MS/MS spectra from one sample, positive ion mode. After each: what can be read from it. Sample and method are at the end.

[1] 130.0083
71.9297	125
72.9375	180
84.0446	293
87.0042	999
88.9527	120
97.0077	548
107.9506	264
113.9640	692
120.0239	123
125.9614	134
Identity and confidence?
No confident match or formula. Eluted at 85 s.

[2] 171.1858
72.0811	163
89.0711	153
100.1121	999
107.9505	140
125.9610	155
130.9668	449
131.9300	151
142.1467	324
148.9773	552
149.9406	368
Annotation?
Ion formula C10H23N2+; adduct and structure open. A better scan would help confirm this. Much of the strong signal is not assigned to this ion. Eluted at 89 s.

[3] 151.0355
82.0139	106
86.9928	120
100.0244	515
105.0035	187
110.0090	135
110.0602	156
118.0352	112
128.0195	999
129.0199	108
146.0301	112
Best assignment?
Likely magnesium adduct ion: MgC5H7N2O2+. Eluted at 87 s.

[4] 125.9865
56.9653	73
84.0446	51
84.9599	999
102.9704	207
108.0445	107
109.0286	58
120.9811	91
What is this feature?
Likely calcium adduct ion: CaC3H4NO2+. Eluted at 85 s.

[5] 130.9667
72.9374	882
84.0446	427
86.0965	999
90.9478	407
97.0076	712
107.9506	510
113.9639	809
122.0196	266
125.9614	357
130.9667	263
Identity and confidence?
Likely iron adduct ion: FeC2H5NO2+. Eluted at 87 s.

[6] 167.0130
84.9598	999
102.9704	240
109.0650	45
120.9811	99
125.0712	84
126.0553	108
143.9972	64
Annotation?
Likely calcium adduct ion: CaC5H7N2O2+. Eluted at 84 s.

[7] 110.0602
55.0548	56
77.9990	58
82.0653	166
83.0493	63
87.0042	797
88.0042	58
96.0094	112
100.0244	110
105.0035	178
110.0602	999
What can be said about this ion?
Tentative composition C6H8NO+. A better scan would help confirm this. Much of the strong signal is not assigned to this ion. Eluted at 89 s.

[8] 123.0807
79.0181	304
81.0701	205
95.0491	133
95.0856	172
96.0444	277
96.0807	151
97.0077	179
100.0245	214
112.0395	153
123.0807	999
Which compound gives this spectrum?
C8H11O+; most likely C8H10O as [M+H]+. No structure assigned. Eluted at 88 s.

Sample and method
MS platform: Q Exactive
Run type: blank
Title: Mono-Colonized GF Reporter Mice
